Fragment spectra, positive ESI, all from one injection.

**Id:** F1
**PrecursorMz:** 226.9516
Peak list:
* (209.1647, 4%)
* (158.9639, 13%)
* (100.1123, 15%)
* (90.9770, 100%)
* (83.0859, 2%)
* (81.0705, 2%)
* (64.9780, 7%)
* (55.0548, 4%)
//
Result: Probably not a sample metabolite as such: salt cluster ion, C3H3O6Na4+. Confidence 0.97. Retention time: 1035 s.

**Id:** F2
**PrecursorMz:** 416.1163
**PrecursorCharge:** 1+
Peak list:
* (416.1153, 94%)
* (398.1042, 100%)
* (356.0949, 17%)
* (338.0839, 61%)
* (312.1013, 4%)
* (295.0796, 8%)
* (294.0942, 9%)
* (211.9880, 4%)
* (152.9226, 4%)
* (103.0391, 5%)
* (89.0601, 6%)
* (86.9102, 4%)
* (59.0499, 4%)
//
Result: C15H23NNaO11+; most likely C15H23NO11 as [M+Na]+. No structure assigned. Retention time: 1035 s.

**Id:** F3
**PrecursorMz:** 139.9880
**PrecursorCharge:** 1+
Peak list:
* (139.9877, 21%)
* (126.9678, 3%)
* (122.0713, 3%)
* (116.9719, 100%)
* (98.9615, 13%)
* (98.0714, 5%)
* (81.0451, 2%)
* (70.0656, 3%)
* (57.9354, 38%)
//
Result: Likely inorganic or metal-containing ion. Confidence 0.80. Retention time: 1036 s.

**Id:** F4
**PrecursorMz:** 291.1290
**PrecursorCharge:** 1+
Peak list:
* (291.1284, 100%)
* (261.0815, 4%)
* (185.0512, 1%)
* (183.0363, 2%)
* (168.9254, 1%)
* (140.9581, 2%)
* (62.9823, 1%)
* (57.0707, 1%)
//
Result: Best ion formula, uncertain: C20H20P+. A better scan would help confirm this. Retention time: 1036 s.

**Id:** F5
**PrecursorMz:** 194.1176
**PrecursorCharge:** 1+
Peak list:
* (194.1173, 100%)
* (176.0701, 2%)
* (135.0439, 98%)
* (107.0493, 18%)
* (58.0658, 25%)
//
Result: [M]+ of C11H16NO2; best candidate, uncertain: (4-carboxyphenyl)methyl-trimethylazanium, C[N+](C)(C)Cc1ccc(C(=O)O)cc1. Confidence 0.58. Retention time: 1036 s.
Possible structures for C11H16NO2 [M]+ (probability): (4-carboxyphenyl)methyl-trimethylazanium, C[N+](C)(C)Cc1ccc(C(=O)O)cc1 58%; (3-carboxyphenyl)methyl-trimethylazanium, C[N+](C)(C)Cc1cccc(C(=O)O)c1 6%; none of these 36%
Fragment ions: m/z 58.0658 C3H8N+; m/z 107.0493 C7H7O+; m/z 135.0439 C8H7O2+; m/z 194.1173 precursor

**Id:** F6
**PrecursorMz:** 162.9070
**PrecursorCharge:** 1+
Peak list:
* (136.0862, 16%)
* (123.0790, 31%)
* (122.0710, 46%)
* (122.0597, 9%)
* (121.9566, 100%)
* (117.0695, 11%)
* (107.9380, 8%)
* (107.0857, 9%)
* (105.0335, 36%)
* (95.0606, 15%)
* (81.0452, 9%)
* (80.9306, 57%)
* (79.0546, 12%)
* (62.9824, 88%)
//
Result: Formula: undetermined. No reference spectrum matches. Retention time: 1037 s.

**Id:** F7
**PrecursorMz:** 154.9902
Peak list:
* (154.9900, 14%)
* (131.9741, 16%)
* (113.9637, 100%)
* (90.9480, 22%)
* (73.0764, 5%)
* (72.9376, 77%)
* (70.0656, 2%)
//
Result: Likely inorganic or metal-containing ion. Confidence 0.80. Retention time: 1038 s.

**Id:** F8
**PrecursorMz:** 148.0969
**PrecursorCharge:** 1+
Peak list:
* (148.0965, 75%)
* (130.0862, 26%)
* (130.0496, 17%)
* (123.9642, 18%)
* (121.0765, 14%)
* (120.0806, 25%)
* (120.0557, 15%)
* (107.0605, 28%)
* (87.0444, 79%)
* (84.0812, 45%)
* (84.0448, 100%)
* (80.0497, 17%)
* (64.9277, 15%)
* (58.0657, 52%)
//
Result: Best ion formula, uncertain: C6H14NO3+. This spectrum alone may not be enough to confirm it. Confidence 0.84. Retention time: 1038 s.
Fragment ions: m/z 58.0657 C3H8N+; m/z 80.0497 C5H6N+; m/z 84.0448 C4H6NO+; m/z 84.0812 C5H10N+; m/z 87.0444 C4H7O2+; m/z 130.0862 C6H12NO2+; m/z 148.0965 precursor

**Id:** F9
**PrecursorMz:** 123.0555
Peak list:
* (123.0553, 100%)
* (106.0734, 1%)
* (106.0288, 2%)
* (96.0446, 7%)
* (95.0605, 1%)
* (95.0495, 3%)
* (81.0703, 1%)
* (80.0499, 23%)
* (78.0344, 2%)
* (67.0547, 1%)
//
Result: Likely Nicotinamide, NC(=O)c1cccnc1 (C6H6N2O, [M+H]+). Confidence 0.88. Retention time: 1040 s.
Possible structures for C6H6N2O [M+H]+ (probability): Nicotinamide, NC(=O)c1cccnc1 88%; none of these 12%
Fragment ions: m/z 78.0344 C5H4N+; m/z 80.0499 C5H6N+; m/z 95.0605 C5H7N2+; m/z 96.0446 C5H6NO+; m/z 106.0288 C6H4NO+; m/z 123.0553 precursor

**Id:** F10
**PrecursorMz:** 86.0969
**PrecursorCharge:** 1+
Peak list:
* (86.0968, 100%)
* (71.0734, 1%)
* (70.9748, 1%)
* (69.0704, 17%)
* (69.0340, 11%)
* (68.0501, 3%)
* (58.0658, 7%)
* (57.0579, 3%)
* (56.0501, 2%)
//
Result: Mass differences fit NH3 to 69.0704, C2H4 to 58.0658. Formula: undetermined. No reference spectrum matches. Retention time: 1040 s.

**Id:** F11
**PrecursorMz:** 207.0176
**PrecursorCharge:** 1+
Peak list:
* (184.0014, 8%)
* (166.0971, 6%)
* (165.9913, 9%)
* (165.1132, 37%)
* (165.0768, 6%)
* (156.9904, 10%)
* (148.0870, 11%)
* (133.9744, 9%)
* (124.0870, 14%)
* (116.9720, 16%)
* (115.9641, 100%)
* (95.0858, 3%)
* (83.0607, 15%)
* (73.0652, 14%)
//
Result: By mass alone: 83.0607 C4H7N2+. Formula: undetermined. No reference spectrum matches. Retention time: 1041 s.

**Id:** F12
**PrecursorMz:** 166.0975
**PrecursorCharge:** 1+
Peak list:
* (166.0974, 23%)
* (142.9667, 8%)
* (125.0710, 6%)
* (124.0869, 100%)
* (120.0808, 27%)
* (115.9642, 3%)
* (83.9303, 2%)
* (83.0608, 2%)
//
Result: C8H12N3O+; most likely C8H11N3O as [M+H]+. No structure assigned. Confidence 0.87. Retention time: 1041 s.
Fragment ions: m/z 124.0869 C6H10N3+; m/z 125.0710 C6H9N2O+; m/z 166.0974 precursor

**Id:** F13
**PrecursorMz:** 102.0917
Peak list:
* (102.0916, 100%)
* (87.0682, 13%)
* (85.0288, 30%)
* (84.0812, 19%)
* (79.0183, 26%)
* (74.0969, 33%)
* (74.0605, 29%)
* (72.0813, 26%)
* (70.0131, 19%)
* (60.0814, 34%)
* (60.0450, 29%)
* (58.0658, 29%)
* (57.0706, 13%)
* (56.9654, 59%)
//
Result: Best ion formula, uncertain: C5H12NO+. Confidence 0.84. Retention time: 1041 s.
Fragment ions: m/z 57.0706 C4H9+; m/z 58.0658 C3H8N+; m/z 60.0450 C2H6NO+; m/z 60.0814 C3H10N+; m/z 72.0813 C4H10N+; m/z 74.0605 C3H8NO+; m/z 74.0969 C4H12N+; m/z 84.0812 C5H10N+; m/z 102.0916 precursor

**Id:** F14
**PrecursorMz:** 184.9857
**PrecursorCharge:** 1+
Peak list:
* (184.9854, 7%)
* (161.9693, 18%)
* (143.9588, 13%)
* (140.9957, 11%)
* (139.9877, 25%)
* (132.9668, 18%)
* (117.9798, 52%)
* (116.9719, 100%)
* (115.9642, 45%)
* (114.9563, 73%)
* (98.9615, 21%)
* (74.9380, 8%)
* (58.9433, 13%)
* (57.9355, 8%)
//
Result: Likely inorganic or metal-containing ion. Confidence 0.80. Retention time: 1042 s.

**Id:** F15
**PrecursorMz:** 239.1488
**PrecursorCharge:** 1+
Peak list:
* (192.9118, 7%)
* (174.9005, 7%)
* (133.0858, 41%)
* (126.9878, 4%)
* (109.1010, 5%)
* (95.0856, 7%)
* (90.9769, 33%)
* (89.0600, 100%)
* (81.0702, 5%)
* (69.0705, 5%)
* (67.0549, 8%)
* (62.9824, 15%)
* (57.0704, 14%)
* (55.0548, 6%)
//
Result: [M+H]+ of C10H22O6; probably pentaethylene glycol, OCCOCCOCCOCCOCCO or a near isomer. Confidence 0.80. Retention time: 1042 s.
Possible structures for C10H22O6 [M+H]+ (probability): pentaethylene glycol, OCCOCCOCCOCCOCCO 45%; none of these 55%
Fragment ions: m/z 55.0548 C4H7+; m/z 57.0704 C4H9+; m/z 67.0549 C5H7+; m/z 69.0705 C5H9+; m/z 81.0702 C6H9+; m/z 89.0600 C4H9O2+; m/z 95.0856 C7H11+; m/z 109.1010 C8H13+; m/z 133.0858 C6H13O3+

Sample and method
MS platform: Q Exactive Plus
Sample: method: C8 reverse phase, positive mode ddMS2, Q Exactive Plus; run type: blank
Project: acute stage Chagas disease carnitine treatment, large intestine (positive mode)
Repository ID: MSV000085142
